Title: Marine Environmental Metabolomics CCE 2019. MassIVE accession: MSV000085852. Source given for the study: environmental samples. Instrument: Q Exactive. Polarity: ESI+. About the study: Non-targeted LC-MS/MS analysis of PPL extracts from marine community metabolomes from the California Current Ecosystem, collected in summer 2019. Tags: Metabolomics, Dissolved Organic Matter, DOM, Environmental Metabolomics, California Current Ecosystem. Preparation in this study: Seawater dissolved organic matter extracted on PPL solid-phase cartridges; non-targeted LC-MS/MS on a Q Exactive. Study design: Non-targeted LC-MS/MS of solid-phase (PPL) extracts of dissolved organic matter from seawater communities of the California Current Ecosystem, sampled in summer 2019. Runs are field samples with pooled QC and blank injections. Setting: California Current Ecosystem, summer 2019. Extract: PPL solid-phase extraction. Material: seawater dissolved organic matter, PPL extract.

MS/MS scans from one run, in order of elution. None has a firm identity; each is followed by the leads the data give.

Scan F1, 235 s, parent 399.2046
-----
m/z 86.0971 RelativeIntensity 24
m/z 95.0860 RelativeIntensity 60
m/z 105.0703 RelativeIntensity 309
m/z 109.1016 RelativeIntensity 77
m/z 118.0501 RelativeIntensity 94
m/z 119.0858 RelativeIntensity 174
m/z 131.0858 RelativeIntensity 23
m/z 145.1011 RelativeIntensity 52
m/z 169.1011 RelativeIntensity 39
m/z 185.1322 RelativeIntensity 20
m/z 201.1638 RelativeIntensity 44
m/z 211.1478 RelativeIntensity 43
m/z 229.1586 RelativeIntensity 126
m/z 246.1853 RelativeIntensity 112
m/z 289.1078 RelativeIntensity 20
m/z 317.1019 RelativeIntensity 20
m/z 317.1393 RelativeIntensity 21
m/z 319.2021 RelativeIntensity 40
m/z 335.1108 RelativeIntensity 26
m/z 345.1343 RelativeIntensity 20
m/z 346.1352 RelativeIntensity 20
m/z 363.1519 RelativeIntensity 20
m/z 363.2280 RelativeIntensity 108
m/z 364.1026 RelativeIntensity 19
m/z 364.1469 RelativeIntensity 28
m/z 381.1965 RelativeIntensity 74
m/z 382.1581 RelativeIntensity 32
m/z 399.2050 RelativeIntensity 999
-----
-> Precursor loses H2O to 381.1965. Small ions: 131.0858 C10H11+, 119.0858 C9H11+, 118.0501 C4H8NO3+, 109.1016 C8H13+, 105.0703 C8H9+, 95.0860 C7H11+, 86.0971 C5H12N+. No formula scored well. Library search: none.

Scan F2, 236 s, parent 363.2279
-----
m/z 86.0961 RelativeIntensity 20 annotation C5H12N+
m/z 95.0861 RelativeIntensity 59 annotation C7H11+
m/z 101.0601 RelativeIntensity 15
m/z 102.0554 RelativeIntensity 17 annotation C4H8NO2+
m/z 104.0711 RelativeIntensity 21 annotation C4H10NO2+
m/z 105.0703 RelativeIntensity 236 annotation C8H9+
m/z 109.1016 RelativeIntensity 62 annotation C8H13+
m/z 118.0502 RelativeIntensity 82 annotation C4H8NO3+
m/z 119.0858 RelativeIntensity 112 annotation C9H11+
m/z 121.0651 RelativeIntensity 25 annotation C8H9O+
m/z 131.0856 RelativeIntensity 23 annotation C10H11+
m/z 135.0805 RelativeIntensity 19 annotation C9H11O+
m/z 145.1013 RelativeIntensity 50
m/z 157.1011 RelativeIntensity 18 annotation C12H13+
m/z 169.1012 RelativeIntensity 36 annotation C13H13+
m/z 185.1322 RelativeIntensity 18 annotation C14H17+
m/z 187.1481 RelativeIntensity 16
m/z 201.1637 RelativeIntensity 16
m/z 211.1482 RelativeIntensity 33 annotation C16H19+
m/z 229.1588 RelativeIntensity 61 annotation C16H21O+
m/z 232.1176 RelativeIntensity 22
m/z 245.1535 RelativeIntensity 34 annotation C16H21O2+
m/z 246.1853 RelativeIntensity 36 annotation C16H24NO+
m/z 317.1438 RelativeIntensity 20
m/z 319.2017 RelativeIntensity 414
m/z 345.1429 RelativeIntensity 42
m/z 345.2168 RelativeIntensity 51
m/z 363.2285 RelativeIntensity 999 annotation precursor
-----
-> The ion is C20H31N2O4+.

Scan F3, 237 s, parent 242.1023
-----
m/z 79.0549 RelativeIntensity 13
m/z 81.0705 RelativeIntensity 10
m/z 91.0547 RelativeIntensity 10
m/z 93.0703 RelativeIntensity 11
m/z 105.0702 RelativeIntensity 13
m/z 107.0858 RelativeIntensity 11
m/z 108.0812 RelativeIntensity 13
m/z 119.0858 RelativeIntensity 10
m/z 123.0680 RelativeIntensity 18
m/z 136.0756 RelativeIntensity 16
m/z 149.0475 RelativeIntensity 11
m/z 150.0550 RelativeIntensity 98 annotation C8H8NO2+ (C3H8O3 lost)
m/z 151.0628 RelativeIntensity 175 annotation C8H9NO2+•
m/z 152.0706 RelativeIntensity 22
m/z 164.0706 RelativeIntensity 300 annotation C9H10NO2+ (C2H6O3 lost)
m/z 181.0735 RelativeIntensity 12
m/z 182.0809 RelativeIntensity 13
m/z 195.0527 RelativeIntensity 57
m/z 196.0969 RelativeIntensity 47 annotation C10H14NO3+ (CH2O2 lost)
m/z 210.0761 RelativeIntensity 999 annotation C10H12NO4+ (CH4O lost)
m/z 224.1272 RelativeIntensity 11
-----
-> The ion is C11H16NO5+. A better scan would help confirm this.

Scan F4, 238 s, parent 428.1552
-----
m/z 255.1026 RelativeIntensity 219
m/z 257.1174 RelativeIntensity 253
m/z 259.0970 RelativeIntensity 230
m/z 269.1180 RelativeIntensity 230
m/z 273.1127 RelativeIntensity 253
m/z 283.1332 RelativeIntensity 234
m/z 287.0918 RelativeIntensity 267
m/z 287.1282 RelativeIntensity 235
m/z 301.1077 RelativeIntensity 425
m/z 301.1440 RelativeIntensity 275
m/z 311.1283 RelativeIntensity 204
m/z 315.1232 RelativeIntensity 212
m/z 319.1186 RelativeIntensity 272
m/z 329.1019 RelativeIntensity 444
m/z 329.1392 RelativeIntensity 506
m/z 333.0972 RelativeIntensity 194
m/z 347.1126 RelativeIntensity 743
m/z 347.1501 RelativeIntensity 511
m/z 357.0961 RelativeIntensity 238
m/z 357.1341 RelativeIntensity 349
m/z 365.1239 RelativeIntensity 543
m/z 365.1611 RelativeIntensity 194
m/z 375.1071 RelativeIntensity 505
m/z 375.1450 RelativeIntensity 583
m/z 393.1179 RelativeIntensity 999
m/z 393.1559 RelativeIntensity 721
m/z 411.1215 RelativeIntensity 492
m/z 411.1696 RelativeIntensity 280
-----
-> Likely formula C19H22O10 ([M+NH4]+, ion C19H26NO10+).

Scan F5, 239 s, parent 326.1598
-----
m/z 80.0501 RelativeIntensity 147 annotation C5H6N+
m/z 88.0399 RelativeIntensity 507 annotation C3H6NO2+
m/z 89.0603 RelativeIntensity 274 annotation C4H9O2+
m/z 95.0860 RelativeIntensity 148 annotation C7H11+
m/z 119.0857 RelativeIntensity 107 annotation C9H11+
m/z 133.0863 RelativeIntensity 192
m/z 133.1015 RelativeIntensity 137
m/z 140.0706 RelativeIntensity 92 annotation C7H10NO2+
m/z 147.0805 RelativeIntensity 94 annotation C10H11O+
m/z 161.0961 RelativeIntensity 108 annotation C11H13O+
m/z 166.0863 RelativeIntensity 161 annotation C9H12NO2+
m/z 175.1118 RelativeIntensity 451 annotation C12H15O+
m/z 202.1226 RelativeIntensity 334 annotation C13H16NO+
m/z 203.1067 RelativeIntensity 533 annotation C13H15O2+
m/z 206.1175 RelativeIntensity 86 annotation C12H16NO2+
m/z 207.1382 RelativeIntensity 113 annotation C13H19O2+
m/z 212.0917 RelativeIntensity 121 annotation C10H14NO4+
m/z 220.1329 RelativeIntensity 118
m/z 230.1176 RelativeIntensity 131 annotation C14H16NO2+ (C2H8O4 lost)
m/z 248.1278 RelativeIntensity 130
m/z 262.1448 RelativeIntensity 276 annotation C15H20NO3+ (CH2O2 + H2O lost)
m/z 280.1200 RelativeIntensity 109
m/z 280.1552 RelativeIntensity 537 annotation C15H22NO4+ (CH2O2 lost)
m/z 291.1243 RelativeIntensity 120 annotation C16H19O5+ (H2O + NH3 lost)
m/z 308.1142 RelativeIntensity 210
m/z 308.1504 RelativeIntensity 221 annotation C16H22NO5+ (H2O lost)
m/z 309.1355 RelativeIntensity 193
m/z 326.1605 RelativeIntensity 999 annotation precursor
-----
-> Likely formula C16H23NO6 ([M+H]+, ion C16H24NO6+).

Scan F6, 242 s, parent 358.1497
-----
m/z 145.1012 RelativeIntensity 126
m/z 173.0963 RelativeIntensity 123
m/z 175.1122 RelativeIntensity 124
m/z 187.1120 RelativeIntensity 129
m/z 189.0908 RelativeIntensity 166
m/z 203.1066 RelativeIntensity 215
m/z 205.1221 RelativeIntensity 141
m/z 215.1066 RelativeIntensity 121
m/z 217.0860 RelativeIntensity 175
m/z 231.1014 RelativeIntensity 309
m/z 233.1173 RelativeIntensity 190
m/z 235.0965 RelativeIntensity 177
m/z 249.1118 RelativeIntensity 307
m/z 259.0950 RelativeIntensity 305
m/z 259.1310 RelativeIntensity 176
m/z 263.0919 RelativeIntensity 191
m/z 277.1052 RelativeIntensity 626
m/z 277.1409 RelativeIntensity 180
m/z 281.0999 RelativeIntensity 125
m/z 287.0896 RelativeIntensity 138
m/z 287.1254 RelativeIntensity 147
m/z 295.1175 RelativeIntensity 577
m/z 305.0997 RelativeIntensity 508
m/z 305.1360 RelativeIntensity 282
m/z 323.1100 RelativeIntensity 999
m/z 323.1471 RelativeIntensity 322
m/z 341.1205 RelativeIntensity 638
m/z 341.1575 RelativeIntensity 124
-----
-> The ion is C16H24NO8+. A better scan would help confirm this.

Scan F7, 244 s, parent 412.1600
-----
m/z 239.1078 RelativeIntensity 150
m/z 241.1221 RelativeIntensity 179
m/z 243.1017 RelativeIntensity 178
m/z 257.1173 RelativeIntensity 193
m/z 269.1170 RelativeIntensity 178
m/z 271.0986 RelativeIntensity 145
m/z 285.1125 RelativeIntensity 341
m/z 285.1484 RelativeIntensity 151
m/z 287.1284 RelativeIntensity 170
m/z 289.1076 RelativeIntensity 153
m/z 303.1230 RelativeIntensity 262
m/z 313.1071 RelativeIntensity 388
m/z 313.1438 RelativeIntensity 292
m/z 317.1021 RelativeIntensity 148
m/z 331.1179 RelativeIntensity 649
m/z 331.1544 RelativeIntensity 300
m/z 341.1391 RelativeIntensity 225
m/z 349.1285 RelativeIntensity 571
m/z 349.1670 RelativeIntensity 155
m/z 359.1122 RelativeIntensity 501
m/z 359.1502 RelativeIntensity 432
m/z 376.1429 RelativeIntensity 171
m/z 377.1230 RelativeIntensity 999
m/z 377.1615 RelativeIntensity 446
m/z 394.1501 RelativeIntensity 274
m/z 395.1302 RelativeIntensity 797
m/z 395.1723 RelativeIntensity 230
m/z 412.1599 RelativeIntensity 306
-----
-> The ion is C19H26NO9+.

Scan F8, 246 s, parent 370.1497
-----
m/z 171.1170 RelativeIntensity 175 annotation C13H15+
m/z 199.1114 RelativeIntensity 164
m/z 203.1068 RelativeIntensity 168 annotation C13H15O2+
m/z 215.1062 RelativeIntensity 223
m/z 217.1221 RelativeIntensity 181 annotation C14H17O2+
m/z 219.1014 RelativeIntensity 150 annotation C13H15O3+
m/z 227.1062 RelativeIntensity 157
m/z 229.1219 RelativeIntensity 192
m/z 243.1015 RelativeIntensity 336 annotation C15H15O3+
m/z 243.1381 RelativeIntensity 205 annotation C16H19O2+
m/z 245.1172 RelativeIntensity 231 annotation C15H17O3+
m/z 247.0962 RelativeIntensity 172
m/z 261.1125 RelativeIntensity 323 annotation C15H17O4+
m/z 271.0968 RelativeIntensity 263 annotation C16H15O4+ (CH9NO4 lost)
m/z 271.1328 RelativeIntensity 283
m/z 275.0919 RelativeIntensity 151 annotation C15H15O5+ (C2H9NO3 lost)
m/z 289.1072 RelativeIntensity 666 annotation C16H17O5+ (CH7NO3 lost)
m/z 289.1433 RelativeIntensity 374
m/z 307.1179 RelativeIntensity 658 annotation C16H19O6+ (CH5NO2 lost)
m/z 307.1541 RelativeIntensity 167
m/z 317.1020 RelativeIntensity 475
m/z 317.1388 RelativeIntensity 450
m/z 335.1124 RelativeIntensity 999
m/z 335.1494 RelativeIntensity 678
m/z 352.1395 RelativeIntensity 230 annotation C17H22NO7+ (H2O lost)
m/z 353.1233 RelativeIntensity 789 annotation C17H21O8+ (NH3 lost)
m/z 353.1603 RelativeIntensity 480
m/z 370.1500 RelativeIntensity 201 annotation precursor
-----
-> The ion is C17H24NO8+.
